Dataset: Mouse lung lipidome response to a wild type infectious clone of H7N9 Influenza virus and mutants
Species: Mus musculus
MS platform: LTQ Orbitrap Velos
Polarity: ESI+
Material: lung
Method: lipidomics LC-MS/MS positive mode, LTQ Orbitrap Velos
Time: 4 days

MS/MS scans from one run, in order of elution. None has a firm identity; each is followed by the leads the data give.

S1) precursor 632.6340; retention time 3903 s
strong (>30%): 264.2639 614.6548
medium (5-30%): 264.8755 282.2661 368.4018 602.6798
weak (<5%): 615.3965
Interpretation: Ion formula C42H82NO2+; adduct and structure open. A better scan would help confirm this. Much of the strong signal is not assigned to this ion.

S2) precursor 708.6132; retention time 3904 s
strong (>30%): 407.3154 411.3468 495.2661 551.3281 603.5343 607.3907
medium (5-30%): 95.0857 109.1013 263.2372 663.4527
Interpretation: Ion formula C43H82NO6+; adduct and structure open. Much of the strong signal is not assigned to this ion.

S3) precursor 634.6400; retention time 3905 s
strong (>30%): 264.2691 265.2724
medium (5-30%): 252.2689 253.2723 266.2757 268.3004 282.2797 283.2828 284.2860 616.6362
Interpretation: Ion formula probably C42H82NO2+. What was isolated is the M+2 isotope of that ion.

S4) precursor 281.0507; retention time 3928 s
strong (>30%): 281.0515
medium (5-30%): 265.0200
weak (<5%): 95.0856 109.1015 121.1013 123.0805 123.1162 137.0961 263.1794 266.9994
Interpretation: No confident formula. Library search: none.

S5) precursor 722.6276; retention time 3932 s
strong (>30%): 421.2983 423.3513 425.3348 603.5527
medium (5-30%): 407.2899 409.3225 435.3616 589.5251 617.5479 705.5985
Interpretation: Ion formula C44H84NO6+; adduct and structure open. A better scan would help confirm this.

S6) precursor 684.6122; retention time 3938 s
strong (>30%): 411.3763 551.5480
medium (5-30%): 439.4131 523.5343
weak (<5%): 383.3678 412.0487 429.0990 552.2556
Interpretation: Ion formula C41H82NO6+; adduct and structure open. A better scan would help confirm this. Much of the strong signal is not assigned to this ion.

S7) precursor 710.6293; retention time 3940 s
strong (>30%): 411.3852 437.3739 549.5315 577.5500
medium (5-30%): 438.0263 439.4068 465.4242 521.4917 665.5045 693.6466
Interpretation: Ion formula C43H84NO6+; adduct and structure open. A better scan would help confirm this.

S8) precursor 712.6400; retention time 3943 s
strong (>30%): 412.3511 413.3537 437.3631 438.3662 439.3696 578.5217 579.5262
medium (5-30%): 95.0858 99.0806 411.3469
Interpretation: Ion formula probably C43H86NO6+.

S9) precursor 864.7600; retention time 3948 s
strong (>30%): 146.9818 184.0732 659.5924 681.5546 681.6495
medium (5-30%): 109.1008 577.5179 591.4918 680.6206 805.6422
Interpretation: Low-mass fragments fit 109.1008 C8H13+. No confident formula. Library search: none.

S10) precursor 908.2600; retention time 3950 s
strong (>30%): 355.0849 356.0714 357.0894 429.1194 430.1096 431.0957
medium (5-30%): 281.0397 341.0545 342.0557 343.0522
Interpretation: Likely siloxane background ion. A better scan would help confirm this. (p = 0.93)

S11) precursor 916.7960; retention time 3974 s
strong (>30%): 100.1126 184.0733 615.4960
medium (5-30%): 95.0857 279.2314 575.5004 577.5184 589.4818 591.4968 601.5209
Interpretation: Low-mass fragments fit 100.1126 C6H14N+, 95.0857 C7H11+. No confident formula. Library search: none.

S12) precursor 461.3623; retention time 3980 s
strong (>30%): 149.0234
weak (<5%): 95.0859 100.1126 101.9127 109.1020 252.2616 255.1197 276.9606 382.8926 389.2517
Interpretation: Ion C29H49O4+, likely [M+H]+ of C29H48O4; structure open. A better scan would help confirm this. (p = 0.86).
Possible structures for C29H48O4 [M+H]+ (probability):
  1-O-decyl 2-O-undecyl benzene-1,2-dicarboxylate, CCCCCCCCCCCOC(=O)c1ccccc1C(=O)OCCCCCCCCCC: 13%
  2-henicosoxycarbonylbenzoic acid, CCCCCCCCCCCCCCCCCCCCCOC(=O)c1ccccc1C(=O)O: 8%
  something else: 79%
Peaks:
  149.0234: C8H5O3+

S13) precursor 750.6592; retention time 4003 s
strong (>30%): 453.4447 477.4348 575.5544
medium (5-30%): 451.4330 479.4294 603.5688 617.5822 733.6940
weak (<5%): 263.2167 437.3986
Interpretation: Ion formula C46H88NO6+; adduct and structure open. A better scan would help confirm this. Much of the strong signal is not assigned to this ion.

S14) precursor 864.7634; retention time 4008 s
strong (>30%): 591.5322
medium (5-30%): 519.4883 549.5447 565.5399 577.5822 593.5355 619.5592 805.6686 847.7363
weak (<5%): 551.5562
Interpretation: Ion formula probably C53H102NO7+.
Peaks:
  591.5322: C38H71O4+
  847.7363: C53H99O7+ (NH3 lost)

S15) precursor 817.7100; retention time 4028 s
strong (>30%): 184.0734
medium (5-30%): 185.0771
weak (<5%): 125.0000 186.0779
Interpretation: Ion C47H98N2O6P+, likely [M+H]+ of C47H97N2O6P; structure open. Likely class: Sphingolipids. (p = 0.88).
Peaks:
  184.0734: C5H15NO4P+

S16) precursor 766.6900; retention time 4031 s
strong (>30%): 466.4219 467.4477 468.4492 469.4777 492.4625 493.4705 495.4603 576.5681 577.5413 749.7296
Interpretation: Ion formula probably C47H92NO6+.

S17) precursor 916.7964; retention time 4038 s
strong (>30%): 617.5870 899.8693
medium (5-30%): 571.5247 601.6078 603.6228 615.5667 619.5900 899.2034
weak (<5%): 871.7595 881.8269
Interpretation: Ion formula probably C57H106NO7+. A better scan would help confirm this.

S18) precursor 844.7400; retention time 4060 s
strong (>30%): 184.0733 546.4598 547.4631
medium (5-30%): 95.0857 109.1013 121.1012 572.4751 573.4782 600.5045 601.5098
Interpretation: Low-mass fragments fit 121.1012 C9H13+, 109.1013 C8H13+, 95.0857 C7H11+. No confident formula. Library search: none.

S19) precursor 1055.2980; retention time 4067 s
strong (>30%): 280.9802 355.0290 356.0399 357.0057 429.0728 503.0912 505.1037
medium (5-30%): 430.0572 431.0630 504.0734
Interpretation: Likely siloxane background ion. A better scan would help confirm this. (p = 0.93)

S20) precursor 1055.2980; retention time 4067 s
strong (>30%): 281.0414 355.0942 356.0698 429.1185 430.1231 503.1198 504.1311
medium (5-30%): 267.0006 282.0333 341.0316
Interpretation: Likely siloxane background ion. A better scan would help confirm this. (p = 0.93)

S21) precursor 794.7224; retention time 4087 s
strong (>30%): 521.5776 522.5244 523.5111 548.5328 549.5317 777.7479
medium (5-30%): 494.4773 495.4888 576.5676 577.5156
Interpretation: Ion formula C49H96NO6+; adduct and structure open.

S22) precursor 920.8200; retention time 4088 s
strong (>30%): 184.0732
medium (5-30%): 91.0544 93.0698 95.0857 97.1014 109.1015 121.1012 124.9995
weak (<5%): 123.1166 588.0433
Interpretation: Low-mass fragments fit 121.1012 C9H13+, 109.1015 C8H13+, 97.1014 C7H13+, 95.0857 C7H11+, 93.0698 C7H9+, 91.0544 C7H7+. No confident formula. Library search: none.

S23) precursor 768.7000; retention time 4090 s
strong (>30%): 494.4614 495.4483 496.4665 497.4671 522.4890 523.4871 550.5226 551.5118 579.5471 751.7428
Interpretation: Ion formula probably C47H92NO6+. What was isolated is the M+2 isotope of that ion.

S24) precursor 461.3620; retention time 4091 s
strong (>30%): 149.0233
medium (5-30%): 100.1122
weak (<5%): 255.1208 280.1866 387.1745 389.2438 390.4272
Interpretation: Ion C29H49O4+, likely [M+H]+ of C29H48O4; structure open. Likely class: Benzene and substituted derivatives. (p = 0.92).
Possible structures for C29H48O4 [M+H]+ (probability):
  1-O-decyl 2-O-undecyl benzene-1,2-dicarboxylate, CCCCCCCCCCCOC(=O)c1ccccc1C(=O)OCCCCCCCCCC: 16%
  2-henicosoxycarbonylbenzoic acid, CCCCCCCCCCCCCCCCCCCCCOC(=O)c1ccccc1C(=O)O: 10%
  2-O-heptan-2-yl 1-O-tetradecyl benzene-1,2-dicarboxylate, CCCCCCCCCCCCCCOC(=O)c1ccccc1C(=O)OC(C)CCCCC: 3%
  something else: 71%
Peaks:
  149.0233: C8H5O3+

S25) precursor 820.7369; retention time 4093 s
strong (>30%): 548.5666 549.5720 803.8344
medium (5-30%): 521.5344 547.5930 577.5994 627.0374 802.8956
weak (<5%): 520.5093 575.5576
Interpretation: Ion formula probably C51H98NO6+. A better scan would help confirm this.

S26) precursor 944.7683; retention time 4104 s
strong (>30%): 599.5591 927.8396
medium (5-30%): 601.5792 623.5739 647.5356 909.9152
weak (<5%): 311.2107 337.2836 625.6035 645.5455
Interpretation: Ion C61H102NO6+, likely [M+NH4]+ of C61H98O6; structure open. (p = 0.84).
Peaks:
  601.5792: C37H77O5+
  623.5739: C43H75O2+

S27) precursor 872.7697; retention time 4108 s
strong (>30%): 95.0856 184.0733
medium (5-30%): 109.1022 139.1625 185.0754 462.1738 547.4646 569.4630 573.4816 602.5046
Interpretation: Low-mass fragments fit 109.1022 C8H13+, 95.0856 C7H11+. No confident formula. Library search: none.

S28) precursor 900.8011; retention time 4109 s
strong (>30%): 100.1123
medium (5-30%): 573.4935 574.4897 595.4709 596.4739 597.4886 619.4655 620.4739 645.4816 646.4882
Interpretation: Ion formula probably C57H106NO6+. (p = 0.87)

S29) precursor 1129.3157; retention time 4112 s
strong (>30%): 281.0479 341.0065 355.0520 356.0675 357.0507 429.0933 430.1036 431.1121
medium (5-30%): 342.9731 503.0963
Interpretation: Likely siloxane background ion. A better scan would help confirm this. (p = 0.93)

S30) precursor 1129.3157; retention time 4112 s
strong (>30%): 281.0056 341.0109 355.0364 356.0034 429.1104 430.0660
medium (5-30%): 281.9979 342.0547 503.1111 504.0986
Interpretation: Likely siloxane background ion. A better scan would help confirm this. (p = 0.93)

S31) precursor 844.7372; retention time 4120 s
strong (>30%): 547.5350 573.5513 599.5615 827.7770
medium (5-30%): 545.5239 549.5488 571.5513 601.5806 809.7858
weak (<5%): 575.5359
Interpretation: Ion formula probably C53H98NO6+. (p = 0.64).
Peaks:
  573.5513: C38H71NO2+•
  599.5615: C37H75O5+

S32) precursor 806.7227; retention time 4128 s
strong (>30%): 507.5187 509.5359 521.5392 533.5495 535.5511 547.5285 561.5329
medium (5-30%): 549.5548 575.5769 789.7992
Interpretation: Ion formula probably C50H96NO6+. A better scan would help confirm this.

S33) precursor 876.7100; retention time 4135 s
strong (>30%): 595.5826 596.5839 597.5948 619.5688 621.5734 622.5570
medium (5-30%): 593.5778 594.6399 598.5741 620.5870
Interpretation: Ion formula probably C55H96NaO6+.

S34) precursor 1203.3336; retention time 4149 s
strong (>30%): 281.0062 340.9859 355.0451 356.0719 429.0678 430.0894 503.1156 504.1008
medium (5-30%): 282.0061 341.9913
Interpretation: Likely siloxane background ion. A better scan would help confirm this. (p = 0.93)
